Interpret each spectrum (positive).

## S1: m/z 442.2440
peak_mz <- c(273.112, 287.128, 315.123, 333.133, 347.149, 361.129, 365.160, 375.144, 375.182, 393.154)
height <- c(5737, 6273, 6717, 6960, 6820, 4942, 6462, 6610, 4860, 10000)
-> Ion formula C22H36NO8+; adduct and structure open. A better scan would help confirm this. Much of the strong signal is not assigned to this ion. tR 8.0 min.

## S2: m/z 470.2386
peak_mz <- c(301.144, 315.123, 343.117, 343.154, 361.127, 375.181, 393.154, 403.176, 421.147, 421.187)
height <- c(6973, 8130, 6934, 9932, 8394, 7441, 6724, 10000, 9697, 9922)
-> Ion C23H36NO9+, likely [M+NH4]+ of C23H32O9; structure open. tR 8.0 min.

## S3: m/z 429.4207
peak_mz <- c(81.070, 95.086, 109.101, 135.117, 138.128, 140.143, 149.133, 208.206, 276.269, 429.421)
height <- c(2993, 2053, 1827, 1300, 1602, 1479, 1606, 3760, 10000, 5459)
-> [M+H]+ of C29H52N2; a weak lead is CC(C)=CCNCCCCN(CC=C(C)C)CC1C(C)=CCC2C(C)(C)CCCC12C or something close to it. Confidence 0.51. tR 8.1 min.
Candidates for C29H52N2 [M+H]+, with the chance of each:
- CC(C)=CCNCCCCN(CC=C(C)C)CC1C(C)=CCC2C(C)(C)CCCC12C 0.19
- CC(C)=CCCC(C)=CCCC(C)=CCNCCCCNCC=C(C)CCC=C(C)C (in silico) 0.10
- not listed 0.71
Peak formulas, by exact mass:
- 429.421: C29H53N2+ (precursor)
- 276.269: C19H34N+ (loss of C10H19N)
- 208.206: C14H26N+
- 149.133: C11H17+
- 140.143: C9H18N+
- 138.128: C9H16N+
- 135.117: C10H15+
- 109.101: C8H13+
- 95.086: C7H11+
- 81.070: C6H9+

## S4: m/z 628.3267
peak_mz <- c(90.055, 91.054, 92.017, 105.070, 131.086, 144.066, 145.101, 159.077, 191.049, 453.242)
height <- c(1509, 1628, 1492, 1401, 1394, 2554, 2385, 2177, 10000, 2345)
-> Candidate ion formulas, none certain: C30H50N3O9S+ (100% of fragment height). Assuming C30H50N3O9S+: peaks explained: 453.242 C23H37N2O5S+, 159.077 C6H11N2O3+, 145.101 C11H13+, 144.066 C6H10NO3+, 131.086 C10H11+, 105.070 C8H9+, 92.017 C2H6NOS+, 91.054 C7H7+, 90.055 C3H8NO2+. tR 8.1 min.

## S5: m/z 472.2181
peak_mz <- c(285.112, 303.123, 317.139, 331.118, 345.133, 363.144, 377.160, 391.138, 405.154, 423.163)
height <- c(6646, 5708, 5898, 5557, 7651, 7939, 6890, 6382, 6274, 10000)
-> Ion C22H34NO10+, likely [M+NH4]+ of C22H30O10; structure open. Confidence 0.98. tR 8.1 min.
Peak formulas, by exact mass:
- 405.154: C21H25O8+ (loss of CH9NO2)
- 391.138: C20H23O8+ (loss of C2H11NO2)
- 377.160: C20H25O7+ (loss of C2H9NO3)
- 363.144: C19H23O7+ (loss of C3H11NO3)
- 345.133: C19H21O6+ (loss of C3H13NO4)

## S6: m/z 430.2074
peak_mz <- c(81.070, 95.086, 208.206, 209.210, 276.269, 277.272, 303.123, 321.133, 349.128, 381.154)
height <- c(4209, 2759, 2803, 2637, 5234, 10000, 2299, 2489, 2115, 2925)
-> Ion formula C20H32NO9+; adduct and structure open. A better scan would help confirm this. Confidence 0.98. tR 8.1 min.
Peak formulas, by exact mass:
- 381.154: C19H25O8+ (loss of CH7NO)
- 349.128: C18H21O7+ (loss of C2H11NO2)
- 321.133: C17H21O6+ (loss of C3H11NO3)
- 303.123: C17H19O5+ (loss of C3H13NO4)
- 208.206: C14H26N+
- 95.086: C7H11+
- 81.070: C6H9+

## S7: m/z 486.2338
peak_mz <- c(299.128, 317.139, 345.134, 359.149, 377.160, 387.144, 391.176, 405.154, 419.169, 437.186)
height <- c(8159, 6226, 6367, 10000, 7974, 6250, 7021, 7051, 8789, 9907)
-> Ion C23H36NO10+, likely [M+NH4]+ of C23H32O10; structure open. tR 8.2 min.

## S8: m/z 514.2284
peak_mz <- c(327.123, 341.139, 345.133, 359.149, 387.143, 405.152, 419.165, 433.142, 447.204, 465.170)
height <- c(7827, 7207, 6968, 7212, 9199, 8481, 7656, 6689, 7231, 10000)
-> Ion C24H36NO11+, likely [M+NH4]+ of C24H32O11; structure open. tR 8.2 min.

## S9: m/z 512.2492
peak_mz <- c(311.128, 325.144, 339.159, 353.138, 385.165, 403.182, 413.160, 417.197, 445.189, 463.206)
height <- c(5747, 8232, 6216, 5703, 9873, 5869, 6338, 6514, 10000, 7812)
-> Ion formula C25H38NO10+; adduct and structure open. A better scan would help confirm this. tR 8.2 min.

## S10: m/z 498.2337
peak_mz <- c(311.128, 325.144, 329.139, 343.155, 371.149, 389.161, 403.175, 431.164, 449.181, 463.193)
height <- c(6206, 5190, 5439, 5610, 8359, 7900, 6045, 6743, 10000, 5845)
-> Ion C24H36NO10+, likely [M+NH4]+ of C24H32O10; structure open. Confidence 0.86. tR 8.2 min.
Peak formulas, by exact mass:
- 449.181: C23H29O9+ (loss of CH7NO)
- 403.175: C22H27O7+ (loss of C2H9NO3)
- 389.161: C21H25O7+ (loss of C3H11NO3)
- 371.149: C21H23O6+ (loss of C3H13NO4)

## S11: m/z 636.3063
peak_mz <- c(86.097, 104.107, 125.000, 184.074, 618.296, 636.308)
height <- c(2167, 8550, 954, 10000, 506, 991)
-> Small ions: 104.107 C5H14NO+, 86.097 C5H12N+. Possible markers: 104.107 (choline). Candidate ion formulas, none certain: C34H48NNaO7P+ (96% of fragment height). tR 8.2 min.

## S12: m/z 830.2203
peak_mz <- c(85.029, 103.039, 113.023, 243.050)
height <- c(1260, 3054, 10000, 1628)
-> Small ions: 113.023 C5H5O3+, 103.039 C4H7O3+, 85.029 C4H5O2+. tR 8.3 min.

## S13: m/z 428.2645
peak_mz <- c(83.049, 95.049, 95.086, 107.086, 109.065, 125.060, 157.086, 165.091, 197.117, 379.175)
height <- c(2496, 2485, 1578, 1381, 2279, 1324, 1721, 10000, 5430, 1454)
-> Ion C22H38NO7+, likely [M+H]+ of C22H37NO7; structure open. Confidence 0.85. tR 8.3 min.
Peak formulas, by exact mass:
- 197.117: C11H17O3+
- 165.091: C10H13O2+
- 157.086: C8H13O3+
- 125.060: C7H9O2+
- 109.065: C7H9O+
- 107.086: C8H11+
- 95.086: C7H11+
- 95.049: C6H7O+
- 83.049: C5H7O+

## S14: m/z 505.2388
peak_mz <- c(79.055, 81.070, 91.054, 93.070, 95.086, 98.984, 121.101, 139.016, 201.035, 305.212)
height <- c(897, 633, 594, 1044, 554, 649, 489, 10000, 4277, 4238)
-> Small ions: 95.086 C7H11+, 93.070 C7H9+, 91.054 C7H7+, 81.070 C6H9+, 79.055 C6H7+. tR 8.4 min.

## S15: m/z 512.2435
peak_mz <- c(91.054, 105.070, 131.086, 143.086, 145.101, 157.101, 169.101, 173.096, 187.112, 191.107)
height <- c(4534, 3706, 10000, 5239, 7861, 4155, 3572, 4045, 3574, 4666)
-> Candidate ion formulas, none certain: C32H34NO5+ (100% of fragment height). The first would be C32H33NO5 as [M+H]+. Assuming C32H34NO5+: fragments: 191.107 C12H15O2+, 187.112 C13H15O+, 173.096 C12H13O+, 169.101 C13H13+, 157.101 C12H13+, 145.101 C11H13+, 143.086 C11H11+, 131.086 C10H11+, 105.070 C8H9+, 91.054 C7H7+. tR 8.4 min.

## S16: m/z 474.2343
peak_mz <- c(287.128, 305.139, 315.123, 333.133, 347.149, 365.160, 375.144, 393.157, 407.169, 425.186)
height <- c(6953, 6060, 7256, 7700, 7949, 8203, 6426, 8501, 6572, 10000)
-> Best ion formula, uncertain: C22H36NO10+. tR 8.5 min.

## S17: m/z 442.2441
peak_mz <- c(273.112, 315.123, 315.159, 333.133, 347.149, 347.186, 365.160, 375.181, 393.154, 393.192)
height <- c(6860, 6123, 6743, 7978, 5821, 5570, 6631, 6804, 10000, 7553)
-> Ion C22H36NO8+, likely [M+NH4]+ of C22H32O8; structure open. Much of the strong signal is not assigned to this ion. tR 8.6 min.

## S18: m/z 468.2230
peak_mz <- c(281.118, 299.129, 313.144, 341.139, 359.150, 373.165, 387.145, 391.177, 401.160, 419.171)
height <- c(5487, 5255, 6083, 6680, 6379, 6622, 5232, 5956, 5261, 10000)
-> Ion C23H34NO9+, likely [M+NH4]+ of C23H30O9; structure open. tR 8.6 min.

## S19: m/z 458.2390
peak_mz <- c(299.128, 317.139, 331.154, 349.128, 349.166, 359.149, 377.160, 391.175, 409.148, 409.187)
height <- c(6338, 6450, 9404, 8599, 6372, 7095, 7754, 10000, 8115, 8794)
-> Probably not a sample metabolite as such: calcium adduct ion, CaC17H39N4O6Na+. Confidence 0.77. tR 8.6 min.

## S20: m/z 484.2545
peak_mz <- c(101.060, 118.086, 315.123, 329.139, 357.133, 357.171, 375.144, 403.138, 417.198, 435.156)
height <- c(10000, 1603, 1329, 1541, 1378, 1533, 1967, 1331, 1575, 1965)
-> Best ion formula, uncertain: C24H38NO9+. Another ion of the same compound would help confirm this. tR 8.7 min.

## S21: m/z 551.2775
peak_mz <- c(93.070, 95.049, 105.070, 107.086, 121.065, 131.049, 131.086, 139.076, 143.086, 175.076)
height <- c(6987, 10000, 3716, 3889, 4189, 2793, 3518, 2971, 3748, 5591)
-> Small ions: 143.086 C11H11+, 139.076 C8H11O2+, 131.086 C10H11+, 121.065 C8H9O+, 107.086 C8H11+, 105.070 C8H9+, 95.049 C6H7O+, 93.070 C7H9+. Candidate ion formulas, none certain: C29H44O8P+ (100% of fragment height). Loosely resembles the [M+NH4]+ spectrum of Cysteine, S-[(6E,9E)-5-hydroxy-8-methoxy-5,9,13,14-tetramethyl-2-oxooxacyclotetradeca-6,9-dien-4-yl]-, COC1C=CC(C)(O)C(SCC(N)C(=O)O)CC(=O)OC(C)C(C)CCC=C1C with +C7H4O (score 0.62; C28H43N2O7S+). tR 8.7 min.

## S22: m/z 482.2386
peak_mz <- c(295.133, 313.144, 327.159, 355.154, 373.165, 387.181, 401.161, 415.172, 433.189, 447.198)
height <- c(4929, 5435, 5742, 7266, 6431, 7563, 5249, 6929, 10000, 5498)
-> Ion C24H36NO9+, likely [M+NH4]+ of C24H32O9; structure open. tR 8.7 min.

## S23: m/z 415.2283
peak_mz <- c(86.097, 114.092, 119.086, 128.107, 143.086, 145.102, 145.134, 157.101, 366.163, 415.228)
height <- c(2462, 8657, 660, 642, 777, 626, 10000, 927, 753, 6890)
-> Small ions: 157.101 C12H13+, 145.134 C7H17N2O+, 143.086 C11H11+, 128.107 C7H14NO+, 119.086 C9H11+, 114.092 C6H12NO+, 86.097 C5H12N+. Possible markers: 86.097 (leucine or isoleucine immonium). tR 8.7 min.

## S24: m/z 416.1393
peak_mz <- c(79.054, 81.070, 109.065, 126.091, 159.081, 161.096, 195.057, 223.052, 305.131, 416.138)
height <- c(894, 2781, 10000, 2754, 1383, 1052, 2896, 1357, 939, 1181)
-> Best ion formula, uncertain: C20H28Cl2NO4+. Confidence 0.62. tR 8.7 min.
Peak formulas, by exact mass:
- 416.138: C20H28Cl2NO4+ (precursor)
- 305.131: C18H22ClO2+ (loss of C2H6ClNO2)
- 223.052: C12H12ClO2+ (loss of C8H16ClNO2)
- 195.057: C11H12ClO+
- 161.096: C11H13O+
- 159.081: C11H11O+
- 126.091: C7H12NO+
- 109.065: C7H9O+
- 81.070: C6H9+
- 79.054: C6H7+

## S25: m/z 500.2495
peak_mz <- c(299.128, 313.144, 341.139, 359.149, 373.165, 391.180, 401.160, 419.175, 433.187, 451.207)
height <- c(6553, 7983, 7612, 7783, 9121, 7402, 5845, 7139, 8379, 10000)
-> Best ion formula, uncertain: C24H38NO10+. Much of the strong signal is not assigned to this ion. tR 8.8 min.

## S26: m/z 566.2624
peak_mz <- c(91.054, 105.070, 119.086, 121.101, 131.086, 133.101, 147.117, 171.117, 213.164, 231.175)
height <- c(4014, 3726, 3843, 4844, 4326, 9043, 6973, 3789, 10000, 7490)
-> A weak lead: SQMG 16:4, C25H40O11S, [M+NH4]+. Confidence 0.56. tR 8.8 min.
Peak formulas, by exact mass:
- 231.175: C16H23O+
- 213.164: C16H21+
- 171.117: C13H15+
- 147.117: C11H15+
- 133.101: C10H13+
- 131.086: C10H11+
- 121.101: C9H13+
- 119.086: C9H11+
- 105.070: C8H9+
- 91.054: C7H7+

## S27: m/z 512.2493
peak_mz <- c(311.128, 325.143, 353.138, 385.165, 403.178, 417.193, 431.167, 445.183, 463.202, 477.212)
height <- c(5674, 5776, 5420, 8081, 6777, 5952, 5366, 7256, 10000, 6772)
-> Best ion formula, uncertain: C25H38NO10+. tR 8.8 min.

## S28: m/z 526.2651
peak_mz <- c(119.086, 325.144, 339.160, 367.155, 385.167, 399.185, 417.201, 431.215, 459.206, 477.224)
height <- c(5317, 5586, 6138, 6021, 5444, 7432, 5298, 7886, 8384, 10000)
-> Best ion formula, uncertain: C26H40NO10+. A better scan would help confirm this. tR 8.8 min.

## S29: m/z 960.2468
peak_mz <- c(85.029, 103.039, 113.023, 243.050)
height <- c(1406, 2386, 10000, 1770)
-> Best ion formula, uncertain: C36H50NO29+. Confidence 0.64. tR 8.9 min.
Candidates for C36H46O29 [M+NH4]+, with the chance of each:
- COC(=O)CC(OC(=O)CC(OC(=O)CC(O)C(=O)OC(CC(=O)OC(CC(=O)OC)C(=O)OC)C(=O)OC(CC(=O)OC)C(=O)OC)C(=O)OC(CC(=O)OC)C(=O)OC)C(=O)OC 0.30
- not listed 0.70
Peak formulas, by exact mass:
- 243.050: C10H11O7+
- 113.023: C5H5O3+
- 103.039: C4H7O3+
- 85.029: C4H5O2+

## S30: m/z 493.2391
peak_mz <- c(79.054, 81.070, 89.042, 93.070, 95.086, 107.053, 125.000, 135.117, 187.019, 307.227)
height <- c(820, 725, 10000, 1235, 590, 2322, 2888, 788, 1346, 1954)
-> Small ions: 135.117 C10H15+, 95.086 C7H11+, 93.070 C7H9+, 81.070 C6H9+, 79.054 C6H7+. tR 9.0 min.

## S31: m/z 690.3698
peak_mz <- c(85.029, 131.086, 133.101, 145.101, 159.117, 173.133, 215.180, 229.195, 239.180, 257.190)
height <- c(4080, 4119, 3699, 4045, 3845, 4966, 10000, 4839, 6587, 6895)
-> Best ion formula, uncertain: C33H56NO14+. tR 9.1 min.
Peak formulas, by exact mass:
- 257.190: C18H25O+
- 239.180: C18H23+
- 229.195: C17H25+
- 215.180: C16H23+
- 173.133: C13H17+
- 159.117: C12H15+
- 145.101: C11H13+
- 133.101: C10H13+
- 131.086: C10H11+
- 85.029: C4H5O2+

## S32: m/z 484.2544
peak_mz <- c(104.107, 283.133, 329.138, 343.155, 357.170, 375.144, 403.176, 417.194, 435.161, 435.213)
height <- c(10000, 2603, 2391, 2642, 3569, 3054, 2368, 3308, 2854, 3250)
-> Ion formula C24H38NO9+; adduct and structure open. tR 9.1 min.

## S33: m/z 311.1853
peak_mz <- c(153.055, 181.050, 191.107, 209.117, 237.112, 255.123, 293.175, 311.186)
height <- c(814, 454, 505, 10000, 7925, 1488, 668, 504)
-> Ion C17H27O5+, likely [M+H]+ of C17H26O5; structure open. Confidence 0.83. tR 9.1 min.
Peak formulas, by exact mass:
- 311.186: C17H27O5+ (precursor)
- 293.175: C17H25O4+ (loss of H2O)
- 255.123: C13H19O5+ (loss of C4H8)
- 237.112: C13H17O4+ (loss of C4H10O)
- 209.117: C12H17O3+ (loss of C5H10O2)
- 191.107: C12H15O2+ (loss of C5H12O3)
- 181.050: C9H9O4+ (loss of C8H18O)
- 153.055: C8H9O3+ (loss of C9H18O2)

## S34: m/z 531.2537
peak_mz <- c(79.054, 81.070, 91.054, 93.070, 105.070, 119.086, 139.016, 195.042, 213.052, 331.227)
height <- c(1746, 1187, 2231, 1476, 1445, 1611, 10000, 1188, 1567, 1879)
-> Small ions: 119.086 C9H11+, 105.070 C8H9+, 93.070 C7H9+, 91.054 C7H7+, 81.070 C6H9+, 79.054 C6H7+. Possible markers: 91.054 (benzyl or tropylium). tR 9.2 min.

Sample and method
Source given for the study: Ocean Environmental Samples
Mass spectrometer: Q Exactive
Study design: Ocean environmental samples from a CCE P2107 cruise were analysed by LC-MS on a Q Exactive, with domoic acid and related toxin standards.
Setting: ocean, CCE P2107 cruise
Method: Q Exactive
Dataset: 220420 CCEP2107JA EnvMetabOrbi
Tags: Ocean
Accession: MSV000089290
